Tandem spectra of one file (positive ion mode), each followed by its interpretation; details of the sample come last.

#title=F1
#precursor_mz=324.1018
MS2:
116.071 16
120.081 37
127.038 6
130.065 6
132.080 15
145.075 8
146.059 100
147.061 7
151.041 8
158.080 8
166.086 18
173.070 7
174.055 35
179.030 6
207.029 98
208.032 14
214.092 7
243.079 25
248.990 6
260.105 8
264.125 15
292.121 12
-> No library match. No formula scored well. Small ions: 130.065 C9H8N+, 120.081 C8H10N+, 116.071 C5H10NO2+. tR 38 s.

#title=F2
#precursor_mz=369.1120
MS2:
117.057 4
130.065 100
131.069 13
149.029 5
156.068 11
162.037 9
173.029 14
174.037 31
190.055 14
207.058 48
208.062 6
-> Likely 3-Indolylmethyldesulfoglucosinolate, OCC1OC(SC(Cc2c[nH]c3ccccc23)=NO)C(O)C(O)C1O (C16H20N2O6S, [M+H]+). tR 62 s.
Candidates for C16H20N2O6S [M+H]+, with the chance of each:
- 3-Indolylmethyldesulfoglucosinolate, OCC1OC(SC(Cc2c[nH]c3ccccc23)=NO)C(O)C(O)C1O 76%
- other 24%
Assigned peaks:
- 130.065: C9H8N+ indolylmethyl (quinolinium)
- 156.068: C10H8N2+•
- 162.037: C9H8NS+
- 173.029: C10H7NS+•
- 174.037: C10H8NS+
- 190.055: C10H10N2S+•
- 207.058: C10H11N2OS+ (*SC(Cc1c[nH]c2ccccc12)=NO)

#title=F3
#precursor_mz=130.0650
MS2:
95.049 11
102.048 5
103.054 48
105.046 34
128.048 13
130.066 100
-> Ion formula probably C9H8N+. May be an in-source fragment. tR 64 s.

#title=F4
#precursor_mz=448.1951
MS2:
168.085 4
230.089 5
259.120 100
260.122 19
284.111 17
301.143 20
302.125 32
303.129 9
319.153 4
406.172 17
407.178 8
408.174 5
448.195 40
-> [M+H]+ of C19H25N7O6; best candidate, uncertain: NC1=NC2NCC(CNc3ccc(C(=O)NC(CCC(=O)O)C(=O)O)cc3)NC2C(=O)N1. Class: Carboxylic acids and derivatives. tR 126 s.
Candidates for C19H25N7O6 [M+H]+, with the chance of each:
- NC1=NC2NCC(CNc3ccc(C(=O)NC(CCC(=O)O)C(=O)O)cc3)NC2C(=O)N1 57%
- other 43%
Assigned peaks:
- 230.089: C7H12N5O4+
- 259.120: C13H15N4O2+
- 302.125: C14H16N5O3+
- 406.172: C18H24N5O6+ (CH2N2 lost)
- 448.195: C19H26N7O6+ precursor

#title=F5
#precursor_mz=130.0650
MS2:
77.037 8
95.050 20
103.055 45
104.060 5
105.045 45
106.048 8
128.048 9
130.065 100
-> Ion formula probably C9H8N+. The call may need more than this one scan. tR 177 s.

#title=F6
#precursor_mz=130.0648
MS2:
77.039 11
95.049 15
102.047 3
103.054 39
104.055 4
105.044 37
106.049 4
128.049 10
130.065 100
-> Ion formula probably C9H8N+. The call may need more than this one scan. tR 195 s.

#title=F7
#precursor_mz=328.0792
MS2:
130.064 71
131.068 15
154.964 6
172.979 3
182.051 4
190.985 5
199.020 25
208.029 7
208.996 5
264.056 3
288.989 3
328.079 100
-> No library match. Candidate ion formulas, none certain: C13H18N3O3S2+ (score 0.33, explains 82%). tR 195 s.

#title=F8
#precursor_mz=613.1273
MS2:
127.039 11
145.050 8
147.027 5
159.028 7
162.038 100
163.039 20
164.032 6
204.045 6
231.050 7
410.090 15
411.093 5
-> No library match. Candidate ion formulas, none certain: C26H26N2NaO14+ (score 0.10, explains 100%). tR 210 s.

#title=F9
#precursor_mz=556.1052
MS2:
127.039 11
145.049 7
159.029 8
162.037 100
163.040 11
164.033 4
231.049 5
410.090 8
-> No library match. Candidate ion formulas, none certain: C30H22NO8S+ (score 0.10, explains 100%). tR 211 s.

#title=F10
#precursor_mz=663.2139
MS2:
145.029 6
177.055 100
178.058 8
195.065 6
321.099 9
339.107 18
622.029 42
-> [M+H-H2O]+ of C28H40O19; a weak lead is COc1cc(C=CC(=O)OCC2OC(OC3(CO)OC(CO)C(O)C3O)C(O)C(O)C2OC2OC(CO)C(O)C(O)C2O)ccc1O or something close to it. tR 222 s.
Assigned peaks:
- 145.029: C9H5O2+
- 177.055: C10H9O3+
- 195.065: C10H11O4+
- 321.099: C16H17O7+
- 339.107: C16H19O8+

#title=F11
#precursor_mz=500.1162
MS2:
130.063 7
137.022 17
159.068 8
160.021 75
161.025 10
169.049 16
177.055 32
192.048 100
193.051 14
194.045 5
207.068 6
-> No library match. Candidate ion formulas, none certain: C28H22NO6S+ (score 0.13, explains 94%). tR 223 s.

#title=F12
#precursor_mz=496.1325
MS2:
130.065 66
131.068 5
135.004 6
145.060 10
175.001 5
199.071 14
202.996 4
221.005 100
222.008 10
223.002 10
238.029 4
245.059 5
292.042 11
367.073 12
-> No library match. No formula scored well. Small ions: 145.060 C5H9N2O3+, 130.065 C9H8N+. tR 241 s.

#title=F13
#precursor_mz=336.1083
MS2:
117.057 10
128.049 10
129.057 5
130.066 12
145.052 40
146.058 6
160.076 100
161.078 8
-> [M+H]+ of C16H17NO7; a weak lead is COn1cc(CC2(O)C(=O)OC3C(O)COC32O)c2ccccc21 or something close to it. tR 260 s.
Candidates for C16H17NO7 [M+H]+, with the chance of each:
- COn1cc(CC2(O)C(=O)OC3C(O)COC32O)c2ccccc21 53%
- other 47%
Assigned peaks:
- 128.049: C9H6N+
- 130.066: C9H8N+
- 145.052: C9H7NO+•
- 160.076: C10H10NO+

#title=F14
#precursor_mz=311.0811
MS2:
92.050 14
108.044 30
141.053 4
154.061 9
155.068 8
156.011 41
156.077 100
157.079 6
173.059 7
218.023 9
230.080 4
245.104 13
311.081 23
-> Likely Sulfadimethoxine, COc1cc(NS(=O)(=O)c2ccc(N)cc2)nc(OC)n1 (C12H14N4O4S, [M+H]+). Class: Benzene and substituted derivatives. tR 263 s.
Candidates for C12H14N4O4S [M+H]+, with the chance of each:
- Sulfadimethoxine, COc1cc(NS(=O)(=O)c2ccc(N)cc2)nc(OC)n1 79%
- sulphamoprine, COc1cc(OC)nc(NS(=O)(=O)c2ccc(N)cc2)n1 9%
- Sulfadoxine, COc1ncnc(NS(=O)(=O)c2ccc(N)cc2)c1OC 5%
- other 7%
Assigned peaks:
- 92.050: C6H6N+ (*c1ccc(N)cc1)
- 108.044: C6H6NO+
- 154.061: C6H8N3O2+ (*Nc1cc(OC)nc(OC)n1)
- 156.011: C6H6NO2S+ (*S(=O)(=O)c1ccc(N)cc1)
- 156.077: C6H10N3O2+ (*Nc1cc(OC)nc(OC)n1)
- 218.023: C6H8N3O4S+ (*S(=O)(=O)Nc1cc(OC)nc(OC)n1)
- 245.104: C12H13N4O2+ (H2O2S lost)
- 311.081: C12H15N4O4S+ precursor

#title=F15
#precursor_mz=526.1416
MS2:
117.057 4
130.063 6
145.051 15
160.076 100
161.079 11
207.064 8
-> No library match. Candidate ion formulas, none certain: C27H23F3N3O3S+ (score 0.45, explains 100%). tR 272 s.

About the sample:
Source given for the study: food metagenome
Instrument: maXis
This injection: method: C18 RP-UHPLC, maXis Impact QTOF, positive mode; material: brussel sprout; treatment: raw; extract: ethanol
Project: Qiime2 Metabolomics Plugin - Tutorial - Categorical Data
